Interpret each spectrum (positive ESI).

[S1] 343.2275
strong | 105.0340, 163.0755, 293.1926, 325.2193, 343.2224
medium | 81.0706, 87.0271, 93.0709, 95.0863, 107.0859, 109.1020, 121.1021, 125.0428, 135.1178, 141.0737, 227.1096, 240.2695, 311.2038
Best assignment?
Small ions: 135.1178 C10H15+, 121.1021 C9H13+, 109.1020 C8H13+, 107.0859 C8H11+, 95.0863 C7H11+, 81.0706 C6H9+. Elutes at 9.7 min.

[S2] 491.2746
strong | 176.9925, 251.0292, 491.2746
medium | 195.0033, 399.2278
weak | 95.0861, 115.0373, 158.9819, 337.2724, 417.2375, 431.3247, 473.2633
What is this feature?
Tentatively the lipid LPG O-16:1 (C22H45O8P, [M+Na]+). (p = 0.70). Elutes at 9.7 min.
Annotated peaks: 95.0861: C7H11+; 176.9925: C3H7NaO5P+; 195.0033: C3H9NaO6P+; 251.0292: C6H13NaO7P+; 399.2278: C19H37NaO5P+ (loss of C3H8O3); 491.2746: precursor

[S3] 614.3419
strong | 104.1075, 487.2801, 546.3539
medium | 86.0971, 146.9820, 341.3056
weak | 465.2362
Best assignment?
Small ions: 104.1075 C5H14NO+, 86.0971 C5H12N+. Elutes at 9.8 min.

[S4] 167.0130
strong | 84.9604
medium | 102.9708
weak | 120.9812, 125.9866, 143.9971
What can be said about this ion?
Likely inorganic or metal-containing ion. (p = 0.80). Elutes at 9.8 min.

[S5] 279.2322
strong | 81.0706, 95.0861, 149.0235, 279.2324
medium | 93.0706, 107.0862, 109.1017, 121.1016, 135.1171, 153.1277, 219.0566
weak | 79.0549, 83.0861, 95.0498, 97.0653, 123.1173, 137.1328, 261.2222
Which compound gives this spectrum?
Composition C18H31O2+; not identified further. Class: Fatty Acyls. May be an in-source fragment. (p = 1.00). Elutes at 9.8 min.
Annotated peaks: 79.0549: C6H7+; 81.0706: C6H9+; 83.0861: C6H11+; 93.0706: C7H9+; 95.0498: C6H7O+; 95.0861: C7H11+; 97.0653: C6H9O+; 107.0862: C8H11+; 109.1017: C8H13+; 121.1016: C9H13+; 123.1173: C9H15+; 135.1171: C10H15+; 137.1328: C10H17+; 153.1277: C10H17O+; 261.2222: C18H29O+ (loss of H2O); 279.2324: precursor

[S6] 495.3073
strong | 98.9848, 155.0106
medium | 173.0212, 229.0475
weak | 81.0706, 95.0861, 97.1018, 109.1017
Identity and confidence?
Ion C24H48O8P+, likely [M+H]+ of C24H47O8P; structure open. Class: Glycerophospholipids. (p = 0.99). Elutes at 9.8 min.
Annotated peaks: 81.0706: C6H9+; 95.0861: C7H11+; 97.1018: C7H13+; 98.9848: H4O4P+; 109.1017: C8H13+; 155.0106: C3H8O5P+; 173.0212: C3H10O6P+; 229.0475: C6H14O7P+

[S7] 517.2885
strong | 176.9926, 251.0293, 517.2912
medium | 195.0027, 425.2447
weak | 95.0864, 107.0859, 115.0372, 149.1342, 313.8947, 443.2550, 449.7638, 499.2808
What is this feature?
Tentatively the lipid LPG O-18:2 (C24H47O8P, [M+Na]+). (p = 0.66). Elutes at 9.8 min.
Annotated peaks: 95.0864: C7H11+; 107.0859: C8H11+; 115.0372: C3H8NaO3+; 176.9926: C3H7NaO5P+; 195.0027: C3H9NaO6P+; 251.0293: C6H13NaO7P+; 425.2447: C21H39NaO5P+ (loss of C3H8O3); 443.2550: C21H41NaO6P+ (loss of C3H6O2); 499.2808: C24H45NaO7P+ (loss of H2O); 517.2912: precursor

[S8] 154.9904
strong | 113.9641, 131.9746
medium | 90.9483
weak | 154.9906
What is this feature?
Likely iron adduct ion: FeC4H7N2O+. (p = 0.92). Elutes at 9.8 min.

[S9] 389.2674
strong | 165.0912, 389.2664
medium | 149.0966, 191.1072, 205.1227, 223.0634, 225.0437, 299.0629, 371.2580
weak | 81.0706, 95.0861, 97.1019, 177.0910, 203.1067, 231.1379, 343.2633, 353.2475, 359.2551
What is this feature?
Mass differences fit H2O to 371.2580. Small ions: 149.0966 C10H13O+, 97.1019 C7H13+, 95.0861 C7H11+, 81.0706 C6H9+. Ranked ion formulas (unconfirmed): C22H38NaO4+, score 0.10. Elutes at 9.9 min.

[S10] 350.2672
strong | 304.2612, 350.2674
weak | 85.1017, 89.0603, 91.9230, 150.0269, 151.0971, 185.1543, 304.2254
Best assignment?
Small ions: 151.0971 C6H15O4+, 89.0603 C4H9O2+. Ranked ion formulas (unconfirmed): C19H37NNaO3+, score 0.10. Elutes at 10.0 min.

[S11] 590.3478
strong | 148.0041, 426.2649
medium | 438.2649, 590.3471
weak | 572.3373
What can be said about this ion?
Ion C31H53NNaO6S+, likely [M+Na]+ of C31H53NO6S; structure open. Class: Prenol lipids. (p = 0.83). Elutes at 10.0 min.
Structure candidates for C31H53NO6S [M+Na]+, most likely first: Cc1c(C)c2c(c(C)c1O)CCC(C)(CCCC(C)CCCC(C)CCCC(C)C(=O)NCCS(=O)(=O)O)O2 (in silico): 15%; not listed: 85%
Annotated peaks: 426.2649: C21H41NNaO4S+; 590.3471: precursor

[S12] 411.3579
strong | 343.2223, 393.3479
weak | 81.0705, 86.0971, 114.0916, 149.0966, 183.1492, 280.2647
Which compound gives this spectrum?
Composition C24H47N2O3+; not identified further. Elutes at 10.0 min.

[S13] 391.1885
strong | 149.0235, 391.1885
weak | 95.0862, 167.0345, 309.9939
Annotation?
Ion C23H28NaO4+, likely [M+Na]+ of C23H28O4; structure open. This ion alone may not settle the call. (p = 0.71). Elutes at 10.1 min.
Annotated peaks: 149.0235: C8H5O3+; 167.0345: C8H7O4+; 391.1885: precursor

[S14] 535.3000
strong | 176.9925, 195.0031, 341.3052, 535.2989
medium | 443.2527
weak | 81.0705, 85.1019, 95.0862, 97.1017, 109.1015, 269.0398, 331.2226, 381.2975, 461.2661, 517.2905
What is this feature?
Mass differences fit H2O to 517.2905. Small ions: 95.0862 C7H11+, 85.1019 C6H13+. Elutes at 10.2 min.

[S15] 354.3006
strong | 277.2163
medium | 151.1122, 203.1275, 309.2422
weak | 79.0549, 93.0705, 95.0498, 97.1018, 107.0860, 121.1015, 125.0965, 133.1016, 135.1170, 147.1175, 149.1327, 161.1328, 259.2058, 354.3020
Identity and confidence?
Tentatively the lipid FA 21:3;O (C21H36O3, [M+NH4]+). (p = 0.61). Elutes at 10.2 min.
Annotated peaks: 79.0549: C6H7+; 93.0705: C7H9+; 95.0498: C6H7O+; 97.1018: C7H13+; 107.0860: C8H11+; 121.1015: C9H13+; 125.0965: C8H13O+; 133.1016: C10H13+; 135.1170: C10H15+; 147.1175: C11H15+; 149.1327: C11H17+; 151.1122: C10H15O+; 161.1328: C12H17+; 259.2058: C18H27O+ (loss of C3H13NO2); 277.2163: C18H29O2+ (loss of C3H11NO); 354.3020: precursor

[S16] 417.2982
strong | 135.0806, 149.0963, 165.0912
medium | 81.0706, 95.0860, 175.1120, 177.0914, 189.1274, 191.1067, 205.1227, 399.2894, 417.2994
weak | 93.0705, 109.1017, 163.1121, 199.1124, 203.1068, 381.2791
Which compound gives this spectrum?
Ion C26H41O4+, likely [M+H]+ of C26H40O4; structure open. Class: Prenol lipids. (p = 0.84). Elutes at 10.3 min.
Structure candidates for C26H40O4 [M+H]+, most likely first: CC(=CCCCCC(C)C(=O)O)CCCC1(C)CCc2c(C)c(O)c(C)c(C)c2O1: 8%; CC(=CCCC(C)CCCC1(C)CCc2c(C)c(O)c(C)c(C)c2O1)CCC(=O)O (in silico): 5%; not listed: 87%
Annotated peaks: 81.0706: C6H9+; 93.0705: C7H9+; 95.0860: C7H11+; 109.1017: C8H13+; 135.0806: C9H11O+; 149.0963: C10H13O+; 163.1121: C11H15O+; 165.0912: C10H13O2+; 175.1120: C12H15O+; 177.0914: C11H13O2+; 189.1274: C13H17O+; 191.1067: C12H15O2+; 199.1124: C14H15O+; 203.1068: C13H15O2+; 205.1227: C13H17O2+; 381.2791: C26H37O2+ (loss of 2 H2O); 399.2894: C26H39O3+ (loss of H2O); 417.2994: precursor

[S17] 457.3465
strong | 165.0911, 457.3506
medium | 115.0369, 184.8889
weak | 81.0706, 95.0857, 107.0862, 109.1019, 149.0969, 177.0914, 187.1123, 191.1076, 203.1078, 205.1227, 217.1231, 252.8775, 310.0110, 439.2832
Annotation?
Small ions: 149.0969 C10H13O+, 109.1019 C8H13+, 107.0862 C8H11+, 95.0857 C7H11+, 81.0706 C6H9+. Elutes at 10.3 min.

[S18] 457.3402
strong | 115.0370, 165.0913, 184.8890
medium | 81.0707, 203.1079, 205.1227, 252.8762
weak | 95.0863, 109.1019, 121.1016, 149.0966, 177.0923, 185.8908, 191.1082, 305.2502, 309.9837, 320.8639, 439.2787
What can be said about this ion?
Ion formula probably C23H45N4O5+. This spectrum alone may not be enough to confirm it. (p = 0.64). Elutes at 10.3 min.
Annotated peaks: 81.0707: C6H9+; 95.0863: C7H11+; 109.1019: C8H13+; 121.1016: C9H13+; 149.0966: C10H13O+; 165.0913: C10H13O2+; 177.0923: C11H13O2+; 191.1082: C12H15O2+; 203.1079: C13H15O2+; 205.1227: C13H17O2+

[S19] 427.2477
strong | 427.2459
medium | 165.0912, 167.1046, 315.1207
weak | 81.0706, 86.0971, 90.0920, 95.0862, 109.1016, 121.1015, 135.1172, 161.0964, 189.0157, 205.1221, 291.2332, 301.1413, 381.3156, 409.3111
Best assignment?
Ion C24H36NaO5+, likely [M+Na]+ of C24H36O5; structure open. Class: Benzene and substituted derivatives. This scan alone may not settle the call. (p = 0.78). Elutes at 10.3 min.
Structure candidates for C24H36O5 [M+Na]+, most likely first: 2-O-octanoyl 1-O-octyl benzene-1,2-dicarboxylate, CCCCCCCCOC(=O)c1ccccc1C(=O)OC(=O)CCCCCCC: 8%; CCCCC(CC)COC(=O)c1ccccc1C(=O)OCC(CC)CCC(C)=O (in silico): 4%; not listed: 88%
Annotated peaks: 81.0706: C6H9+; 95.0862: C7H11+; 109.1016: C8H13+; 121.1015: C9H13+; 135.1172: C10H15+; 161.0964: C11H13O+; 165.0912: C10H13O2+; 167.1046: C8H16NaO2+; 189.0157: C8H6NaO4+; 291.2332: C19H31O2+; 301.1413: C16H22NaO4+; 315.1207: C16H20NaO5+; 427.2459: precursor

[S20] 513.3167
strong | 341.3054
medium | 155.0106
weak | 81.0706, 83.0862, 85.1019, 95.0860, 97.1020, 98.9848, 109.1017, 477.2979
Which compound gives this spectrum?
Small ions: 95.0860 C7H11+, 81.0706 C6H9+. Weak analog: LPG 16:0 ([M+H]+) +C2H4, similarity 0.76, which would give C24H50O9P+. Elutes at 10.3 min.

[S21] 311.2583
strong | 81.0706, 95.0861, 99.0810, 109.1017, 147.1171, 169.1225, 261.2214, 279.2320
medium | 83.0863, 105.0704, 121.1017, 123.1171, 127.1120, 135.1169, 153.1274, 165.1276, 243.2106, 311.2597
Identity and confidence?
Tentatively the lipid FA 18:2;O methyl ester (C19H34O3, [M+H]+). (p = 0.53). Elutes at 10.3 min.
Annotated peaks: 81.0706: C6H9+; 83.0863: C6H11+; 95.0861: C7H11+; 99.0810: C6H11O+; 105.0704: C8H9+; 109.1017: C8H13+; 121.1017: C9H13+; 123.1171: C9H15+; 127.1120: C8H15O+; 135.1169: C10H15+; 147.1171: C11H15+; 153.1274: C10H17O+; 165.1276: C11H17O+; 169.1225: C10H17O2+; 261.2214: C18H29O+ (loss of CH6O2); 279.2320: C18H31O2+ (loss of CH4O); 311.2597: precursor

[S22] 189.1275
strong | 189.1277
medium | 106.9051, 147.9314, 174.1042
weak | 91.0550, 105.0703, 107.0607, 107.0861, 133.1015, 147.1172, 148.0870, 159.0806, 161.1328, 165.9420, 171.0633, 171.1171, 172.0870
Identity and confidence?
Ion formula probably C13H17O+. This spectrum alone may not be enough to confirm it. Elutes at 10.3 min.

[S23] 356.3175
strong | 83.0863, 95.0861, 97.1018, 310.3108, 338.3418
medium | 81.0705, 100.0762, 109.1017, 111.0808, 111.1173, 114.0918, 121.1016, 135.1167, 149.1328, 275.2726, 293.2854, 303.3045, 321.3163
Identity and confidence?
Ion C21H42NO3+, likely [M+H]+ of C21H41NO3; structure open. (p = 0.90). Elutes at 10.3 min.
Annotated peaks: 81.0705: C6H9+; 83.0863: C6H11+; 95.0861: C7H11+; 97.1018: C7H13+; 100.0762: C5H10NO+; 109.1017: C8H13+; 111.0808: C7H11O+; 111.1173: C8H15+; 114.0918: C6H12NO+; 121.1016: C9H13+; 135.1167: C10H15+; 149.1328: C11H17+; 293.2854: C20H37O+ (loss of CH5NO2); 310.3108: C20H40NO+ (loss of CH2O2)

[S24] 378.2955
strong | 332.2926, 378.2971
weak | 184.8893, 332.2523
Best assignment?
Ranked ion formulas (unconfirmed): C18H40N3O5+, score 0.13. Elutes at 10.3 min.

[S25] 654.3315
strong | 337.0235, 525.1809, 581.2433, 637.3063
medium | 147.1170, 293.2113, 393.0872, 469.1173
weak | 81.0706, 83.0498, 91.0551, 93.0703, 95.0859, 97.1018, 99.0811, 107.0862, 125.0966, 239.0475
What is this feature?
Tentatively CC(C)(C)c1ccc(OP2(=O)OCC3(CO2)COP(=O)(Oc2ccc(C(C)(C)C)cc2C(C)(C)C)OC3)c(C(C)(C)C)c1 (C33H50O8P2, [M+NH4]+). (p = 0.63). Elutes at 10.4 min.
Structure candidates for C33H50O8P2 [M+NH4]+, most likely first: CC(C)(C)c1ccc(OP2(=O)OCC3(CO2)COP(=O)(Oc2ccc(C(C)(C)C)cc2C(C)(C)C)OC3)c(C(C)(C)C)c1: 63%; not listed: 37%
Annotated peaks: 81.0706: C6H9+; 83.0498: C5H7O+; 91.0551: C7H7+; 93.0703: C7H9+; 95.0859: C7H11+; 97.1018: C7H13+; 99.0811: C6H11O+; 107.0862: C8H11+; 125.0966: C8H13O+; 147.1170: C11H15+; 239.0475: C11H12O4P+; 293.2113: C18H29O3+; 393.0872: C15H23O8P2+; 525.1809: C25H35O8P2+; 581.2433: C29H43O8P2+ (loss of C4H11N); 637.3063: C33H51O8P2+ (loss of NH3)

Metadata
Species: Mus musculus
Instrument: Q Exactive
Method: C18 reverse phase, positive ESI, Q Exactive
Health: healthy
Material: feces
Extract: methanol-water (4:1)
Study: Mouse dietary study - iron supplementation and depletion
Keywords: Dietary study, iron, metals
